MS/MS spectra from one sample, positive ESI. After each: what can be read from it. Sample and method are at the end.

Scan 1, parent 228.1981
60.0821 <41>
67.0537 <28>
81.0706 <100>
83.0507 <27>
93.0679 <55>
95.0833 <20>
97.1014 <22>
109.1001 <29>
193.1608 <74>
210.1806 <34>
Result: The ion is C13H26NO2+. Eluted at 2.3 min.

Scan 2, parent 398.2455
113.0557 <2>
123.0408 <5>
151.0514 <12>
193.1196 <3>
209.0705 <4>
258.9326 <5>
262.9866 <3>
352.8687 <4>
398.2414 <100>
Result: [M+Na]+ of C21H33N3O3, probably CC(C)(C)C(=O)Nc1cc(NC(=O)C(C)(C)C)cc(NC(=O)C(C)(C)C)c1. Another ion of the same compound would help confirm this. Eluted at 2.5 min.
Peak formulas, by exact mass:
123.0408 C5H8NaO2+
193.1196 C10H18NaO2+
209.0705 C13H9N2O+
398.2414 precursor

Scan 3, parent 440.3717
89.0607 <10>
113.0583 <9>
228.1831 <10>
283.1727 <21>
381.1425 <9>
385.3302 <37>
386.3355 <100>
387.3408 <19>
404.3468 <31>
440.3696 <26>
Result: Mass differences fit 2 H2O to 404.3468, 3 H2O to 386.3355. Fragments with one fitting formula: 89.0607 C4H9O2+. No confident formula. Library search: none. Eluted at 2.6 min.

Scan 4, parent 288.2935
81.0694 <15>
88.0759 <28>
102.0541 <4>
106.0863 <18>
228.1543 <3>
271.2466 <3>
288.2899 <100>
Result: Ion formula probably C17H38NO2+. Eluted at 2.9 min.
Structure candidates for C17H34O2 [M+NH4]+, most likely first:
FA 17:0, CCCCCCCCCCCCCCCCC(=O)O, p=0.30
Methyl hexadecanoate, CCCCCCCCCCCCCCCC(=O)OC, p=0.03
something else, p=0.67
Peak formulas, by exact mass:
81.0694 C6H9+
88.0759 C4H10NO+
106.0863 C4H12NO2+
288.2899 precursor

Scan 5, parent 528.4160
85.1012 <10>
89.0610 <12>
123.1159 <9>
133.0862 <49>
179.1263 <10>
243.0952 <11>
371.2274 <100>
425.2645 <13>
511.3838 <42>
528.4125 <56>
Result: Tentatively CCCCCCCCCCOCCOCCOCCOCCOCCOCCOCCOCCO or a related isomer (C26H54O9, [M+NH4]+). Class: Organooxygen compounds. Eluted at 3.0 min.
Structure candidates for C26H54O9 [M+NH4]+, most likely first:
CCCCCCCCCCOCCOCCOCCOCCOCCOCCOCCOCCO, p=0.53
CC(C)CCCCCCCOCCOCCOCCOCCOCCOCCOCCOCCO, p=0.04
something else, p=0.43
Peak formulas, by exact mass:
85.1012 C6H13+
123.1159 C9H15+
133.0862 C6H13O3+
371.2274 C16H35O9+
511.3838 C26H55O9+ (loss of NH3)
528.4125 precursor

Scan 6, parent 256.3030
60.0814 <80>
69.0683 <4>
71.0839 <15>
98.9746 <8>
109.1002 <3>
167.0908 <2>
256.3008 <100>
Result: Ion formula probably C17H38N+. Class: Organonitrogen compounds. A better scan would help confirm this. Eluted at 3.0 min.
Peak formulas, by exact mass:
60.0814 C3H10N+
256.3008 precursor

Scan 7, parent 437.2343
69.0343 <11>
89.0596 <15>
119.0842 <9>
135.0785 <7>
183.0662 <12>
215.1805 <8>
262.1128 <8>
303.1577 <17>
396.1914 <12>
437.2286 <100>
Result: Fragments with one fitting formula: 89.0596 C4H9O2+, 69.0343 C4H5O+. Commonly read as 89.0596 (polyethylene glycol unit), though other structures fit. No confident formula. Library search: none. Eluted at 3.1 min.

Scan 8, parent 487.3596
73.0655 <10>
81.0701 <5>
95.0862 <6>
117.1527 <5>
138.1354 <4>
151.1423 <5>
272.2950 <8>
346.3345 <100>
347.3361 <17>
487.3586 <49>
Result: Mass differences fit C2H8NO4P to 346.3345. Fragments with one fitting formula: 95.0862 C7H11+, 81.0701 C6H9+, 73.0655 C4H9O+. No confident formula. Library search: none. Eluted at 3.7 min.

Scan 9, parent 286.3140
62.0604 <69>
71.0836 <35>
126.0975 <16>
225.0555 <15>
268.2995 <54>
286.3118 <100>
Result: C18H40NO+; most likely C18H39NO as [M+H]+. No structure assigned. Eluted at 3.7 min.
Peak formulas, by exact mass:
62.0604 C2H8NO+
268.2995 C18H38N+ (loss of H2O)
286.3118 precursor

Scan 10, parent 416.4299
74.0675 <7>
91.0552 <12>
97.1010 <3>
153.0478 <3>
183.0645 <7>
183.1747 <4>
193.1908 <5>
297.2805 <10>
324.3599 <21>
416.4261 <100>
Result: Ion formula probably C29H54N+. Eluted at 3.7 min.

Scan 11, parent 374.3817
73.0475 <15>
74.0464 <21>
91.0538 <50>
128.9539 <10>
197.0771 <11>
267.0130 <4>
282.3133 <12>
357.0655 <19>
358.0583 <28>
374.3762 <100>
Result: The ion is C26H48N+. Eluted at 3.9 min.

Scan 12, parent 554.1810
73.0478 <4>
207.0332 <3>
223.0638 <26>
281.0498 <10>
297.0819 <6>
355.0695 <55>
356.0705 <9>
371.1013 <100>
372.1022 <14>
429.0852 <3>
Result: Likely siloxane background ion. Eluted at 4.0 min.

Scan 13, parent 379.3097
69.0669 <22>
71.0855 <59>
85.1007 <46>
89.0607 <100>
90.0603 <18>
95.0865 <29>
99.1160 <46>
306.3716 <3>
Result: C20H43O6+; most likely C20H42O6 as [M+H]+. No structure assigned. Eluted at 4.4 min.
Structure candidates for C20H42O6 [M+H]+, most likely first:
2-[2-[2-[2-(2-decoxyethoxy)ethoxy]ethoxy]ethoxy]ethanol, CCCCCCCCCCOCCOCCOCCOCCOCCO, p=0.43
CC(C)CCCCCCCOCCOCCOCCOCCOCCO, p=0.04
something else, p=0.53
Peak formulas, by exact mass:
71.0855 C5H11+
85.1007 C6H13+
95.0865 C7H11+
99.1160 C7H15+

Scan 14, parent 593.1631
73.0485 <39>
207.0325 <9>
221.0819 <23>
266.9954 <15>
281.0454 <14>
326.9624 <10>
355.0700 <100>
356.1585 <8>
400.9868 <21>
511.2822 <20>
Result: Likely siloxane background ion. A better scan would help confirm this. Eluted at 4.5 min.

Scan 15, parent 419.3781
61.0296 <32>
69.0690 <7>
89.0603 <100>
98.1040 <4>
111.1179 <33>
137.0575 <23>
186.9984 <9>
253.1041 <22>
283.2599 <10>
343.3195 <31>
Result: Ion formula probably C24H51O5+. Another ion of the same compound would help confirm this. Eluted at 4.6 min.
Peak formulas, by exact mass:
69.0690 C5H9+
343.3195 C21H43O3+ (loss of C3H8O2)

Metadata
Mass spectrometer: 6560 Q-TOF LC/MS
Study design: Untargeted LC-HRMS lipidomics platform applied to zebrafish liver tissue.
Run type: pooled QC
Title: Lipidomics of zebrafish liver tissues
Accession: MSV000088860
